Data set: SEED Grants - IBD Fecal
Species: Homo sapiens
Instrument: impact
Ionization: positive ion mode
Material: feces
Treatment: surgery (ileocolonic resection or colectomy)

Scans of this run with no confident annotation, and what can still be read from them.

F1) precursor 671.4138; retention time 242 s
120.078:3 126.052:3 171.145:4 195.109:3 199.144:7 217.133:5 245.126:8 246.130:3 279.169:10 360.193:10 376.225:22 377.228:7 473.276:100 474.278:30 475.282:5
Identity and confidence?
[M+H]+ of C35H54N6O7; a weak lead is CC(C)CC(NC(=O)C(Cc1ccccc1)NC(=O)C1CCCN1C(=O)C1CCCN1C(=O)C(NC(=O)C(N)C(C)C)C(C)C)C(=O)O or something close to it. Class: Polypeptides. Confidence 0.58.
Chance of each structure for C35H54N6O7 [M+H]+: 58% CC(C)CC(NC(=O)C(Cc1ccccc1)NC(=O)C1CCCN1C(=O)C1CCCN1C(=O)C(NC(=O)C(N)C(C)C)C(C)C)C(=O)O; 5% CCC(C)C(NC(=O)C(Cc1ccccc1)NC(=O)C1CCCN1C(=O)C1CCCN1C(=O)C(NC(=O)C(N)C(C)C)C(C)C)C(=O)O (in silico); 37% something else
Peaks: m/z 199.144 C10H19N2O2+; m/z 279.169 C15H23N2O3+; m/z 360.193 C24H26NO2+; m/z 376.225 C25H30NO2+; m/z 473.276 C27H39NO6+•

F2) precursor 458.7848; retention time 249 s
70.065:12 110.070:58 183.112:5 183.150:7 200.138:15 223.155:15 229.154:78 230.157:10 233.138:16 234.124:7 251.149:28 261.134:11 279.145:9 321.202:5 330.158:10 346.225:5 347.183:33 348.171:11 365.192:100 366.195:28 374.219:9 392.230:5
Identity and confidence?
Low-mass fragments fit 110.070 C5H8N3+, 70.065 C4H8N+.

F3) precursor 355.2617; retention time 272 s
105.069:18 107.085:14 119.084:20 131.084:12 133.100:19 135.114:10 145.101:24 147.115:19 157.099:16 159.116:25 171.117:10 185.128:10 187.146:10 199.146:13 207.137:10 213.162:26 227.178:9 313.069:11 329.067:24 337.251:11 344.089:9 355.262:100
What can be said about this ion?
Tentative composition C24H35O2+. Confidence 0.80.
Peaks: m/z 105.069 C8H9+; m/z 107.085 C8H11+; m/z 131.084 C10H11+; m/z 133.100 C10H13+; m/z 145.101 C11H13+; m/z 147.115 C11H15+; m/z 159.116 C12H15+; m/z 171.117 C13H15+; m/z 187.146 C14H19+; m/z 207.137 C13H19O2+; m/z 213.162 C16H21+; m/z 227.178 C17H23+; m/z 337.251 C24H33O+ loss of H2O; m/z 355.262 C24H35O2+ (precursor)

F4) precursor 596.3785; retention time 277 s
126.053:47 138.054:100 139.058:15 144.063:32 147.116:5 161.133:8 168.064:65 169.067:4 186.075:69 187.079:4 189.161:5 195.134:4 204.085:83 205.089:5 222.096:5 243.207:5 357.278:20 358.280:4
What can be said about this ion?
[M+H]+ of C32H53NO9; a weak lead is CC(=O)NC1C(OC2CC3C4CCC(C(C)CCC(=O)O)C4(C)CCC3C3(C)CCC(O)CC23)OC(CO)C(O)C1O or something close to it. Confidence 0.52.
Chance of each structure for C32H53NO9 [M+H]+: 11% CC(=O)NC1C(OC2CC3C4CCC(C(C)CCC(=O)O)C4(C)CCC3C3(C)CCC(O)CC23)OC(CO)C(O)C1O; 8% CC(=O)NC1C(OC2CCC3(C)C(C2)CC(O)C2C3CCC3(C)C(C(C)CCC(=O)O)CCC23)OC(CO)C(O)C1O; 5% CC(=O)NC1C(OC2CC3CC(O)CCC3(C)C3CCC4(C)C(C(C)CCC(=O)O)CCC4C23)OC(CO)C(O)C1O; 5% CC(=O)NC1C(OC2CCC3(C)C(CCC4C3CC(O)C3(C)C(C(C)CCC(=O)O)CCC43)C2)OC(CO)C(O)C1O; 4% CC(=O)NC1C(OC2CCC3(C)C(C2)C(O)CC2C4CCC(C(C)CCC(=O)O)C4(C)CCC23)OC(CO)C(O)C1O; 67% something else
Peaks: m/z 138.054 C7H8NO2+; m/z 147.116 C11H15+; m/z 168.064 C8H10NO3+; m/z 186.075 C8H12NO4+; m/z 204.085 C8H14NO5+; m/z 222.096 C8H16NO6+; m/z 357.278 C24H37O2+

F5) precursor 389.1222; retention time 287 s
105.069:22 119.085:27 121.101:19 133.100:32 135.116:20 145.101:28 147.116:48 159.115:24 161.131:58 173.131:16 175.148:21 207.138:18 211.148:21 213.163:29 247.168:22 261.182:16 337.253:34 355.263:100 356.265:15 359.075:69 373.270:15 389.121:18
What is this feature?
Low-mass fragments fit 173.131 C13H17+, 161.131 C12H17+, 147.116 C11H15+, 135.116 C10H15+, 133.100 C10H13+, 121.101 C9H13+, 119.085 C9H11+, 105.069 C8H9+.

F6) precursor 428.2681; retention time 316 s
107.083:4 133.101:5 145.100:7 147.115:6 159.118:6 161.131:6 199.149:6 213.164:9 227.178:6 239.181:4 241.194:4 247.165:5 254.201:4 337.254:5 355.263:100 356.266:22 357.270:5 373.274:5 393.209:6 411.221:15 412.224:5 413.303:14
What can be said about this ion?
Low-mass fragments fit 161.131 C12H17+, 147.115 C11H15+, 145.100 C11H13+.

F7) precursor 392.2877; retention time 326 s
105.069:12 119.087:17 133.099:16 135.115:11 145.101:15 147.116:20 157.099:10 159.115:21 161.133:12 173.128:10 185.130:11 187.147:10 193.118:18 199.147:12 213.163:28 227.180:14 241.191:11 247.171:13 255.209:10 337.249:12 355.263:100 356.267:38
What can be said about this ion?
Ion formula C24H39O4+; adduct and structure open. The selected precursor is its M+1 isotope peak.

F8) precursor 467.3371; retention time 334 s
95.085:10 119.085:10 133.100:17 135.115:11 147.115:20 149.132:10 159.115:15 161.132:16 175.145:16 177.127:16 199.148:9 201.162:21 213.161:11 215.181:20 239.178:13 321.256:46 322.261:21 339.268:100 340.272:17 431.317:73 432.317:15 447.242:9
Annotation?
Ion formula C27H47O6+; adduct and structure open. This scan alone may not settle the call.

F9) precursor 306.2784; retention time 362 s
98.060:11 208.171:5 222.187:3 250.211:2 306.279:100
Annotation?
Tentatively the lipid FA 16:2 amide of pyrrolidine (C20H35NO, [M+H]+). Confidence 0.53.
Peaks: m/z 98.060 C5H8NO+; m/z 306.279 C20H36NO+ (precursor)

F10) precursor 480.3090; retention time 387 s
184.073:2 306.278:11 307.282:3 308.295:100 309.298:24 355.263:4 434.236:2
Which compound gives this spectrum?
Ion formula C23H47NO7P+; adduct and structure open.

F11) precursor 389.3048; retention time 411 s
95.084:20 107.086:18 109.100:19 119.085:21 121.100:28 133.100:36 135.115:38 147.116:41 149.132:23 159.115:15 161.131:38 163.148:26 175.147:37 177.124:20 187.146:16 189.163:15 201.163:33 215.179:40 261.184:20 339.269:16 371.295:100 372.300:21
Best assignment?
Ion formula C25H41O3+; adduct and structure open. Confidence 1.00.
Chance of each structure for C25H42O4 [M+H-H2O]+: 23% Methyl Deoxycholate, COC(=O)CCC(C)C1CCC2C3CCC4CC(O)CCC4(C)C3CC(O)C12C; 3% COC1CCC2(C)C(CCC3C2CC(O)C2(C)C(C(C)CCC(=O)O)CCC32)C1; 74% something else
Peaks: m/z 95.084 C7H11+; m/z 107.086 C8H11+; m/z 109.100 C8H13+; m/z 119.085 C9H11+; m/z 121.100 C9H13+; m/z 133.100 C10H13+; m/z 135.115 C10H15+; m/z 147.116 C11H15+; m/z 149.132 C11H17+; m/z 159.115 C12H15+; m/z 161.131 C12H17+; m/z 163.148 C12H19+; m/z 175.147 C13H19+; m/z 187.146 C14H19+; m/z 189.163 C14H21+; m/z 201.163 C15H21+; m/z 215.179 C16H23+; m/z 261.184 C17H25O2+

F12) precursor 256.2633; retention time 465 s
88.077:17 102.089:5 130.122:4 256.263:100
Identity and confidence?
Ion formula C16H34NO+; adduct and structure open.
